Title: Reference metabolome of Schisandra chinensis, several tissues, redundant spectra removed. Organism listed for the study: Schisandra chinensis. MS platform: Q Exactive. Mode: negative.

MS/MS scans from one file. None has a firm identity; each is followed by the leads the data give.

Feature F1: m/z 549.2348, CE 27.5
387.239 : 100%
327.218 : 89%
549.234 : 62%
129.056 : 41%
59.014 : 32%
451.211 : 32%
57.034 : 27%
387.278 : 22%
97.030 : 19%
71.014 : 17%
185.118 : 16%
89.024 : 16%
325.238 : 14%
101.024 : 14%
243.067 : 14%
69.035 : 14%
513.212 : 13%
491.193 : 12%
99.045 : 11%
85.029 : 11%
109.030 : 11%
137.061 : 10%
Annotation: Tentative composition C28H37O11-. Estimated probability 0.84.
Peak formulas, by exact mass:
- 549.234 C28H37O11- precursor
- 491.193 C25H31O10- (loss of C3H6O)
- 327.218 C18H31O5-
- 243.067 C14H11O4-
- 185.118 C10H17O3-
- 137.061 C8H9O2-
- 129.056 C6H9O3-
- 109.030 C6H5O2-
- 101.024 C4H5O3-
- 99.045 C5H7O2-
- 97.030 C5H5O2-
- 89.024 C3H5O3-
- 85.029 C4H5O2-
- 71.014 C3H3O2-
- 69.035 C4H5O-
- 59.014 C2H3O2-
- 57.034 C3H5O-

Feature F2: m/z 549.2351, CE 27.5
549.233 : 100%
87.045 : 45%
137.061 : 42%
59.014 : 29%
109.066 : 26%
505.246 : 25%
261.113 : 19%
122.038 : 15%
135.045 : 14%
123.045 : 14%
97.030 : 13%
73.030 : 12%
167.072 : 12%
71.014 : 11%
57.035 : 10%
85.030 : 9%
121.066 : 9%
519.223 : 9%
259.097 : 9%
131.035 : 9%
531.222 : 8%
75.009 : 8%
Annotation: Tentative composition C28H37O11-. Estimated probability 0.80.
Peak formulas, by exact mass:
- 549.233 C28H37O11- precursor
- 519.223 C27H35O10- (loss of CH2O)
- 505.246 C27H37O9- (loss of CO2)
- 261.113 C15H17O4-
- 167.072 C9H11O3-
- 137.061 C8H9O2-
- 135.045 C8H7O2-
- 131.035 C5H7O4-
- 123.045 C7H7O2-
- 122.038 C7H6O2-•
- 121.066 C8H9O-
- 109.066 C7H9O-
- 97.030 C5H5O2-
- 87.045 C4H7O2-
- 85.030 C4H5O2-
- 75.009 C2H3O3-
- 73.030 C3H5O2-
- 71.014 C3H3O2-
- 59.014 C2H3O2-
- 57.035 C3H5O-

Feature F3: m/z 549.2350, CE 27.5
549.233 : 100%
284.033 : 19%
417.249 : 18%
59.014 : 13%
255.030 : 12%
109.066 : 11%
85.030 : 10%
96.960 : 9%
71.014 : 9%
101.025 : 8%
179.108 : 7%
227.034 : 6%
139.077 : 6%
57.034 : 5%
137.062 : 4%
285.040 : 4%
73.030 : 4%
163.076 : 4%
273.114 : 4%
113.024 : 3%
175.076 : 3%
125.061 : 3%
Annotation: Tentative composition C28H37O11-. Estimated probability 0.58.
Peak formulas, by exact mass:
- 549.233 C28H37O11- precursor
- 285.040 C15H9O6-
- 284.033 C15H8O6-•
- 273.114 C16H17O4-
- 179.108 C11H15O2-
- 175.076 C11H11O2-
- 163.076 C10H11O2-
- 139.077 C8H11O2-
- 137.062 C8H9O2-
- 125.061 C7H9O2-
- 113.024 C5H5O3-
- 109.066 C7H9O-
- 101.025 C4H5O3-
- 85.030 C4H5O2-
- 73.030 C3H5O2-
- 71.014 C3H3O2-
- 59.014 C2H3O2-
- 57.034 C3H5O-

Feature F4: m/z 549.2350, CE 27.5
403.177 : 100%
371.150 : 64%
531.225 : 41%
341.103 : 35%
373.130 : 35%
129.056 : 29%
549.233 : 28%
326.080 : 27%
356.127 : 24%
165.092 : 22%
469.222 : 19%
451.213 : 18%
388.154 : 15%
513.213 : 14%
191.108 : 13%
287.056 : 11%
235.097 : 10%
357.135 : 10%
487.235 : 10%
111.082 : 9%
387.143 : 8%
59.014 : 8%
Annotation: Tentative composition C28H37O11-. Estimated probability 0.83.
Peak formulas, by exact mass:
- 549.233 C28H37O11- precursor
- 531.225 C28H35O10- (loss of H2O)
- 513.213 C28H33O9- (loss of 2 H2O)
- 487.235 C27H35O8- (loss of CH2O3)
- 451.213 C27H31O6- (loss of CH6O5)
- 403.177 C22H27O7-
- 388.154 C21H24O7-•
- 373.130 C20H21O7-
- 371.150 C21H23O6-
- 357.135 C20H21O6-
- 356.127 C20H20O6-•
- 341.103 C19H17O6-
- 326.080 C18H14O6-•
- 287.056 C15H11O6-
- 191.108 C12H15O2-
- 165.092 C10H13O2-
- 129.056 C6H9O3-
- 111.082 C7H11O-
- 59.014 C2H3O2-

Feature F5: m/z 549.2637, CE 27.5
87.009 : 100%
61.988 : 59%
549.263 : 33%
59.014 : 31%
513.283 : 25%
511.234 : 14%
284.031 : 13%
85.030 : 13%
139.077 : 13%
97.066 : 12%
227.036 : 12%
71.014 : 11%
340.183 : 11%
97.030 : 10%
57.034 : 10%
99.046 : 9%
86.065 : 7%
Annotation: Candidate ion formulas, none certain: C28H41N2O7S- 0.50. Under C28H41N2O7S-: fragments: 227.036 C13H7O4-, 139.077 C8H11O2-, 99.046 C5H7O2-, 97.066 C6H9O-, 97.030 C5H5O2-, 87.009 C3H3O3-, 85.030 C4H5O2-, 71.014 C3H3O2-, 59.014 C2H3O2-, 57.034 C3H5O-. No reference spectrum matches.

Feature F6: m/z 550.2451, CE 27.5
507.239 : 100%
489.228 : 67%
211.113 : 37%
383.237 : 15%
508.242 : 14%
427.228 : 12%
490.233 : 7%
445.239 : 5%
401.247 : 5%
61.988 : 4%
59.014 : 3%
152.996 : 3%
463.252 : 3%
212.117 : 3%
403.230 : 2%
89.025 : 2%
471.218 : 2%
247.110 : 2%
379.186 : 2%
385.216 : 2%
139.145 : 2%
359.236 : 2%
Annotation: Tentative composition C31H36NO8-. Estimated probability 0.88.
Peak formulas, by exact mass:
- 507.239 C30H35O7- (loss of HNCO)
- 489.228 C30H33O6- (loss of CH3NO2)
- 445.239 C29H33O4-
- 427.228 C29H31O3-
- 211.113 C15H15O-

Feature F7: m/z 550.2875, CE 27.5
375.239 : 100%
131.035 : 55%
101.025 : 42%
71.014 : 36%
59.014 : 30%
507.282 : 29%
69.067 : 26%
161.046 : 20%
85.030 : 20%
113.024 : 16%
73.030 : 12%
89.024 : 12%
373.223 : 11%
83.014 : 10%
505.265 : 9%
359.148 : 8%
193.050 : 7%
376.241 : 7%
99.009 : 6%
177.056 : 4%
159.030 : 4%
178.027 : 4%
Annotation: Tentative composition C25H44NO12-. Estimated probability 0.65.
Peak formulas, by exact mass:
- 507.282 C24H43O11- (loss of HNCO)
- 505.265 C24H41O11- (loss of CH3NO)
- 375.239 C19H35O7-
- 373.223 C19H33O7-
- 193.050 C10H9O4-
- 161.046 C6H9O5-
- 131.035 C5H7O4-
- 113.024 C5H5O3-
- 101.025 C4H5O3-
- 99.009 C4H3O3-
- 89.024 C3H5O3-
- 85.030 C4H5O2-
- 83.014 C4H3O2-
- 73.030 C3H5O2-
- 71.014 C3H3O2-
- 59.014 C2H3O2-

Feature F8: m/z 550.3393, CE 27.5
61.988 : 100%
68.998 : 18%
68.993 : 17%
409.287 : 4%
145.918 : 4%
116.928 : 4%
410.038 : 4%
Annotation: Candidate ion formulas, none certain: C30H48NO8- 0.13. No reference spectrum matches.

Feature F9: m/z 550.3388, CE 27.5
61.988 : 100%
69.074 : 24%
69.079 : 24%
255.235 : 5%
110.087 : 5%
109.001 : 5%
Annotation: Candidate ion formulas, none certain: C30H48NO8- 0.12. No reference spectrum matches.

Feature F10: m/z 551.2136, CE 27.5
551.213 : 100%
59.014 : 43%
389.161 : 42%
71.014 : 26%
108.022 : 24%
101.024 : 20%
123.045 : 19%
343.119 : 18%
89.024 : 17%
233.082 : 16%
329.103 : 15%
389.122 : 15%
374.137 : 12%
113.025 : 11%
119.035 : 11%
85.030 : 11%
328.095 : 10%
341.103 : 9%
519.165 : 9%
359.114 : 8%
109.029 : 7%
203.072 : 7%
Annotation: [M-H]- of C27H36O12; a weak lead is COc1cc(C2c3c(cc(OC)c(O)c3OC)CC(CO)C2COC2OC(CO)C(O)C(O)C2O)ccc1O or something close to it. Estimated probability 0.52.
Peak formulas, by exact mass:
- 551.213 C27H35O12- precursor
- 389.161 C21H25O7-
- 374.137 C20H22O7-•
- 359.114 C19H19O7-
- 343.119 C19H19O6-
- 341.103 C19H17O6-
- 329.103 C18H17O6-
- 328.095 C18H16O6-•
- 233.082 C13H13O4-
- 203.072 C12H11O3-
- 123.045 C7H7O2-
- 119.035 C4H7O4-
- 113.025 C5H5O3-
- 109.029 C6H5O2-
- 108.022 C6H4O2-•
- 101.024 C4H5O3-
- 89.024 C3H5O3-
- 85.030 C4H5O2-
- 71.014 C3H3O2-
- 59.014 C2H3O2-

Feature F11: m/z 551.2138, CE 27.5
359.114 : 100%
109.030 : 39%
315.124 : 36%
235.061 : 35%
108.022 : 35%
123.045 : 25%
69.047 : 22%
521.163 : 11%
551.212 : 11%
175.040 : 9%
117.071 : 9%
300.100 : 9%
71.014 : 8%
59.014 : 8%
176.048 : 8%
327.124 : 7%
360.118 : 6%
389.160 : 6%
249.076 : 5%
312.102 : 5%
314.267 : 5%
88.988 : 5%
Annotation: Tentative composition C27H35O12-. Estimated probability 0.83.
Peak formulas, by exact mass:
- 551.212 C27H35O12- precursor
- 389.160 C21H25O7-
- 359.114 C19H19O7-
- 327.124 C19H19O5-
- 315.124 C18H19O5-
- 235.061 C12H11O5-
- 175.040 C10H7O3-
- 123.045 C7H7O2-
- 117.071 C9H9-
- 109.030 C6H5O2-
- 108.022 C6H4O2-•
- 88.988 C2HO4-
- 71.014 C3H3O2-
- 59.014 C2H3O2-

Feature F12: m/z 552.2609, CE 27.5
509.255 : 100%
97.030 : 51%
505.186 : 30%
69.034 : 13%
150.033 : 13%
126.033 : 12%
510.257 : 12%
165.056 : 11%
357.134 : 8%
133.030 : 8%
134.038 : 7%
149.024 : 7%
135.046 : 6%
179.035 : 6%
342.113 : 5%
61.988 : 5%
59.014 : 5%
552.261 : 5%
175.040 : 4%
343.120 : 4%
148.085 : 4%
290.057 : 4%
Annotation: Candidate ion formulas, none certain: C31H38NO8- 0.72. The first would be C31H39NO8 as [M-H]-. Under C31H38NO8-: fragments: 509.255 C30H37O7-, 357.134 C20H21O6-, 343.120 C19H19O6-, 179.035 C9H7O4-, 175.040 C10H7O3-, 165.056 C9H9O3-, 149.024 C8H5O3-, 135.046 C8H7O2-, 133.030 C8H5O2-, 97.030 C5H5O2-, 69.034 C4H5O-, 59.014 C2H3O2-. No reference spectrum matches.

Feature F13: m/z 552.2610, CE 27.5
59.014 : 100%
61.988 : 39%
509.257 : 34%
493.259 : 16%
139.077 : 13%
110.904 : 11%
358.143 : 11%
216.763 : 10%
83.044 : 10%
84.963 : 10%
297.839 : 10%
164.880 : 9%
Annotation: Tentative composition C31H38NO8-. Estimated probability 0.63.
Peak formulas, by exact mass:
- 509.257 C30H37O7- (loss of HNCO)
- 493.259 C30H37O6- (loss of CHNO2)
- 358.143 C20H22O6-•
- 139.077 C8H11O2-
- 59.014 C2H3O2-

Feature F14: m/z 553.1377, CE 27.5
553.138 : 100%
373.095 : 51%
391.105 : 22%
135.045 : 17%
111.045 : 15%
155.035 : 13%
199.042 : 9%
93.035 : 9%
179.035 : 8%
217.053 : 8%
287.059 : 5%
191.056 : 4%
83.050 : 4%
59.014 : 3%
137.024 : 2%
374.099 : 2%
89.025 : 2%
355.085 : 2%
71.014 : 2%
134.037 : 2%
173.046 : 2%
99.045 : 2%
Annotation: Low-mass fragments fit 155.035 C7H7O4-, 111.045 C6H7O2-, 93.035 C6H5O-, 83.050 C5H7O-, 59.014 C2H3O2-. No formula scored well. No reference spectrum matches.

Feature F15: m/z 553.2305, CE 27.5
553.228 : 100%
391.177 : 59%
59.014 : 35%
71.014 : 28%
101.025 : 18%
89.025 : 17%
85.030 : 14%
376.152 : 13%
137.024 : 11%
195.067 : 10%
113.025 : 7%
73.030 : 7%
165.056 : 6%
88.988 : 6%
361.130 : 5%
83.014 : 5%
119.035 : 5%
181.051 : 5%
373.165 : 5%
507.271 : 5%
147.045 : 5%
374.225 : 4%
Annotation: Low-mass fragments fit 137.024 C7H5O3-, 119.035 C4H7O4-, 113.025 C5H5O3-, 101.025 C4H5O3-, 89.025 C3H5O3-, 85.030 C4H5O2-, 83.014 C4H3O2-, 73.030 C3H5O2-, 71.014 C3H3O2-, 59.014 C2H3O2-. Candidate ion formulas, none certain: C27H37O12- 0.41; C28H33N4O8- 0.16. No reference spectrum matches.

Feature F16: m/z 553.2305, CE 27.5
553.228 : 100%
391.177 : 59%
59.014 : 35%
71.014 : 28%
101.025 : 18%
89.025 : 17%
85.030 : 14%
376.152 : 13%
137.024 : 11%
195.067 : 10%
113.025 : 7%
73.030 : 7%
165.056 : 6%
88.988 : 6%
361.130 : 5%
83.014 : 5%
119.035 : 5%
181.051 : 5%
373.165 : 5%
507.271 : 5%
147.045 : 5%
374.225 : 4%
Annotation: Low-mass fragments fit 137.024 C7H5O3-, 119.035 C4H7O4-, 113.025 C5H5O3-, 101.025 C4H5O3-, 89.025 C3H5O3-, 85.030 C4H5O2-, 83.014 C4H3O2-, 73.030 C3H5O2-, 71.014 C3H3O2-, 59.014 C2H3O2-. Candidate ion formulas, none certain: C27H37O12- 0.41; C28H33N4O8- 0.16. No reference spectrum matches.

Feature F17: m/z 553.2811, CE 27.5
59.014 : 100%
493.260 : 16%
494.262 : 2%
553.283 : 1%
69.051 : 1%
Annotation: Tentative composition C32H41O8-. Estimated probability 0.84.
Peak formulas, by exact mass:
- 553.283 C32H41O8- precursor
- 493.260 C30H37O6- (loss of C2H4O2)
- 59.014 C2H3O2-

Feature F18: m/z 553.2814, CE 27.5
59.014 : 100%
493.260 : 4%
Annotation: Tentative composition C32H41O8-. Estimated probability 0.84.
Peak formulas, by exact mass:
- 59.014 C2H3O2-

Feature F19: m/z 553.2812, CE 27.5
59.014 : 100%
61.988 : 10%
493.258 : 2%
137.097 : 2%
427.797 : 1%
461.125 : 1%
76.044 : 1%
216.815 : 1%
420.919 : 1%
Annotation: Tentative composition C32H41O8-. Estimated probability 0.51.
Peak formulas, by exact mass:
- 59.014 C2H3O2-

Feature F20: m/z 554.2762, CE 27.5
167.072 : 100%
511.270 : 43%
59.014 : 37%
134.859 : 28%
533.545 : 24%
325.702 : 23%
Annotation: Neutral losses: HNCO to 511.270. Candidate ion formulas, none certain: C31H40NO8- 0.53. The first would be C31H41NO8 as [M-H]-. Under C31H40NO8-: peaks explained: 511.270 C30H39O7-, 167.072 C9H11O3-, 59.014 C2H3O2-. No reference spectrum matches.

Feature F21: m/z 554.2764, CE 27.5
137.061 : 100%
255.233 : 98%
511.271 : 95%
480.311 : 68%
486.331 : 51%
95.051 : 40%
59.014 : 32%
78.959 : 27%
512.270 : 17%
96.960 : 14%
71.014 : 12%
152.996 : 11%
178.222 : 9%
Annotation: Neutral losses: HNCO to 511.271. Low-mass fragments fit 95.051 C6H7O-, 71.014 C3H3O2-, 59.014 C2H3O2-. No formula scored well. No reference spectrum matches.

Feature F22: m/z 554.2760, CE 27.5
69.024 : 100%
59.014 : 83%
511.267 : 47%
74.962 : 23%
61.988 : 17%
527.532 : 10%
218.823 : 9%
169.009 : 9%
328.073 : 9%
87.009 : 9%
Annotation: Low-mass fragments fit 87.009 C3H3O3-, 59.014 C2H3O2-. No formula scored well. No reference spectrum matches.
